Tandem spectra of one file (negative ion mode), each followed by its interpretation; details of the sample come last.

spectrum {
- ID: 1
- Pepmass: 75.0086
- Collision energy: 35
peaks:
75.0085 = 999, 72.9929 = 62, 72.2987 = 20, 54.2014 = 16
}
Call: Composition C2H3O3-; not identified further. A better scan would help confirm this. Retention 2.1 min.

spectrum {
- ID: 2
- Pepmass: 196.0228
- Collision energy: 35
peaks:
128.0350 = 999 <C5H6NO3- (loss of CHNaO2)>, 160.8418 = 372, 78.9588 = 23
}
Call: Likely Pyroglutamic acid, O=C1CCC(C(=O)O)N1 (C5H7NO3, [M-H+HCOONa]-). This ion alone may not settle the call. The spectrum may be mixed. Retention 2.0 min.

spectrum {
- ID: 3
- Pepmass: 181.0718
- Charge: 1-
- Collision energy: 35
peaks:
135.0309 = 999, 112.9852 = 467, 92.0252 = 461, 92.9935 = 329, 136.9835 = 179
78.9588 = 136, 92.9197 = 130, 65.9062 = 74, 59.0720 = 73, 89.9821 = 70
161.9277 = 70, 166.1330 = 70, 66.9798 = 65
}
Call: Tentative composition C6H13O6-. A better scan would help confirm this. Much of the strong signal is not assigned to this ion. Retention 2.0 min.

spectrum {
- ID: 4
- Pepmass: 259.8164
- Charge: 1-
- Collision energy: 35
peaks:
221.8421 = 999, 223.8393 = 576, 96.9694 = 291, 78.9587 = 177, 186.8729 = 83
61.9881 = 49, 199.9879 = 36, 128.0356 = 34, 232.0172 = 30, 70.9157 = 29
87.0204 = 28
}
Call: Likely inorganic or metal-containing ion. Retention 1.9 min.

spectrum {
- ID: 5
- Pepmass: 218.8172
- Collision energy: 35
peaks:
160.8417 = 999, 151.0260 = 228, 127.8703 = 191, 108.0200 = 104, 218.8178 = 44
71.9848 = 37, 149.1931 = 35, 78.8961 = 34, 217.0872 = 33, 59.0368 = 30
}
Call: Likely inorganic or metal-containing ion. Retention 1.9 min.

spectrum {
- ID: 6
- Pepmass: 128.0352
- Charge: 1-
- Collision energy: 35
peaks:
128.0350 = 999 <precursor>, 84.0452 = 24 <C4H6NO- (loss of CO2)>, 82.0298 = 22 <C4H4NO- (loss of CH2O2)>
}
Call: Composition C5H6NO3-; not identified further. Retention 2.0 min.

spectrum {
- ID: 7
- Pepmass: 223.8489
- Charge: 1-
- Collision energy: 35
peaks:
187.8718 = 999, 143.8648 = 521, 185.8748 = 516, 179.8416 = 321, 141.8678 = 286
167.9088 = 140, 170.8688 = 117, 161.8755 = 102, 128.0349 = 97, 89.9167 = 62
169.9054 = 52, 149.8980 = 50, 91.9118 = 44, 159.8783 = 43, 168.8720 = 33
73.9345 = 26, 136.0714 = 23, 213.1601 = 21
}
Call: Likely inorganic or metal-containing ion. Retention 1.9 min.

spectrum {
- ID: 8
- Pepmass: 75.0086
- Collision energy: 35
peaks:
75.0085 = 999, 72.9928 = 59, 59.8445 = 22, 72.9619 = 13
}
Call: Composition C2H3O3-; not identified further. A better scan would help confirm this. Retention 1.9 min.

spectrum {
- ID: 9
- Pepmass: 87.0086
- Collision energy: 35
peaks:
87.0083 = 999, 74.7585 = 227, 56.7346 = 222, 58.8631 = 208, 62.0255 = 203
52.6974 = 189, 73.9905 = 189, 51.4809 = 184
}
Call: Tentative composition C3H3O3-. Possibly formed in the source. Much of the strong signal is not assigned to this ion. Retention 2.1 min.

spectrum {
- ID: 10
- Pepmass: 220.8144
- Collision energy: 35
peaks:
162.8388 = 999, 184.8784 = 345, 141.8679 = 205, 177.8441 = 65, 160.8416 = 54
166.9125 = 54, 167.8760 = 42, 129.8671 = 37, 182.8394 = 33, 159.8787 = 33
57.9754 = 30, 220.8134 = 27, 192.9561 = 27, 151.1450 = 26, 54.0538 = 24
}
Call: Likely inorganic or metal-containing ion. Retention 1.9 min.

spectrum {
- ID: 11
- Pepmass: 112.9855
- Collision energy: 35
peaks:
68.9955 = 999 <CF3- (loss of CO2)>, 69.0343 = 99, 55.1935 = 43, 96.3965 = 43, 53.1342 = 40
86.5328 = 40, 104.7470 = 39, 100.2540 = 38, 52.4866 = 37, 70.1956 = 36
}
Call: Likely Trifluoroacetic acid, O=C(O)C(F)(F)F (C2HF3O2, [M-H]-). A better scan would help confirm this. Retention 2.0 min.
Structure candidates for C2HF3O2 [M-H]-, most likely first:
  0.77 Trifluoroacetic acid, O=C(O)C(F)(F)F
  0.23 none of these

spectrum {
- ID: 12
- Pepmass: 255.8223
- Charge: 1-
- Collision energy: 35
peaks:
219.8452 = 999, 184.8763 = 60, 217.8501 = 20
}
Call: Likely inorganic or metal-containing ion. Retention 1.9 min.

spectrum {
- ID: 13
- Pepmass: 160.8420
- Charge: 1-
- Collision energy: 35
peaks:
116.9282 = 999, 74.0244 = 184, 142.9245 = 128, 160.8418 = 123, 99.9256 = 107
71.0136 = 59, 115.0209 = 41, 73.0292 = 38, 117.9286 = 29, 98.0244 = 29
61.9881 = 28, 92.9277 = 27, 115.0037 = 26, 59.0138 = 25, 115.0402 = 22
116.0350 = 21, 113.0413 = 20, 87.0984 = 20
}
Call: No formula scored well. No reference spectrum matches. The spectrum may be mixed. Retention 2.0 min.

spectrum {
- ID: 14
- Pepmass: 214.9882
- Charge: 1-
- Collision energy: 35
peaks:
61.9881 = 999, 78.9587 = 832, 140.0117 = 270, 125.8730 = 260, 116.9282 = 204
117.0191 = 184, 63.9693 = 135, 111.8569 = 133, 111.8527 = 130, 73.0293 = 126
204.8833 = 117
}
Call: Likely inorganic or metal-containing ion. A better scan would help confirm this. Retention 2.0 min.

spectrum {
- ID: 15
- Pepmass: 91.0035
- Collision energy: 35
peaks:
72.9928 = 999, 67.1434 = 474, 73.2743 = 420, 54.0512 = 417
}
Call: Tentative composition C2H3O4-. A better scan would help confirm this. Retention 2.0 min.

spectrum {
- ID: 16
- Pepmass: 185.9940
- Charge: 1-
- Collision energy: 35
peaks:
128.0350 = 999 <C5H6NO3- (loss of ClNa)>, 78.9588 = 81 <CClO2->, 141.8680 = 39, 117.9285 = 35, 57.9755 = 32
110.9849 = 31, 185.9938 = 26 <precursor>, 118.8451 = 24, 123.8773 = 23, 60.9913 = 21
148.9200 = 21
}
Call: Likely formula C5H8ClNO3 ([M+Na-2H]-, ion C5H6ClNNaO3-). This ion alone may not settle the call. Retention 1.9 min.

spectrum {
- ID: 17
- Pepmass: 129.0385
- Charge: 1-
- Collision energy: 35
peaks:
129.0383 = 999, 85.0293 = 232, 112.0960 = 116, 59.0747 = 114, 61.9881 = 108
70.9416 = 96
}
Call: Tentative composition C5H6NO3-. The selected precursor is its M+1 isotope peak. Retention 1.9 min.

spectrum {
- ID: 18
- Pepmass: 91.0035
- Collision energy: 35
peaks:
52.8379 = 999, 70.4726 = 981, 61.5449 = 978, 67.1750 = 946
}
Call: Tentative composition C2H3O4-. A better scan would help confirm this. Much of the strong signal is not assigned to this ion. Retention 1.9 min.

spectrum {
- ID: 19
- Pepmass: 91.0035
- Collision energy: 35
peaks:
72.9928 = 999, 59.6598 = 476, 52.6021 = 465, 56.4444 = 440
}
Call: Tentative composition C2H3O4-. A better scan would help confirm this. Retention 2.1 min.

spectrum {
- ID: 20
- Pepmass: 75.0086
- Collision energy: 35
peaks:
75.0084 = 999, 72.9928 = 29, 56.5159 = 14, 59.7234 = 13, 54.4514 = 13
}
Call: Composition C2H3O3-; not identified further. A better scan would help confirm this. Retention 2.0 min.

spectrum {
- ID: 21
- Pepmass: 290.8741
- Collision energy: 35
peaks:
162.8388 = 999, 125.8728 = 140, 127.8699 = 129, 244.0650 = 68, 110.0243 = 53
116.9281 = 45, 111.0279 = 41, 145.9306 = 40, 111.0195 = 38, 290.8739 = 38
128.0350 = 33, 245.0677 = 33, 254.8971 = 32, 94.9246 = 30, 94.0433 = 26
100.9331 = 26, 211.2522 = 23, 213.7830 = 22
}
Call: Likely inorganic or metal-containing ion. Retention 2.0 min.

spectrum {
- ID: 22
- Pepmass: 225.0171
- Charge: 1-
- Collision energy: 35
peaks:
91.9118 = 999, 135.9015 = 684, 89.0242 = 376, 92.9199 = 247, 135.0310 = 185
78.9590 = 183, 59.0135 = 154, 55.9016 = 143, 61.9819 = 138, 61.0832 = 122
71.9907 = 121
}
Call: Tentative composition C6H10O7P-. A better scan would help confirm this. Much of the strong signal is not assigned to this ion. Retention 2.0 min.

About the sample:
Sample origin: Homo sapiens
Instrument: Thermo Fusion Tribrid Orbitrap
Treatment: before FMT-AID
Clinical group: ulcerative colitis
Material: colon biopsy
This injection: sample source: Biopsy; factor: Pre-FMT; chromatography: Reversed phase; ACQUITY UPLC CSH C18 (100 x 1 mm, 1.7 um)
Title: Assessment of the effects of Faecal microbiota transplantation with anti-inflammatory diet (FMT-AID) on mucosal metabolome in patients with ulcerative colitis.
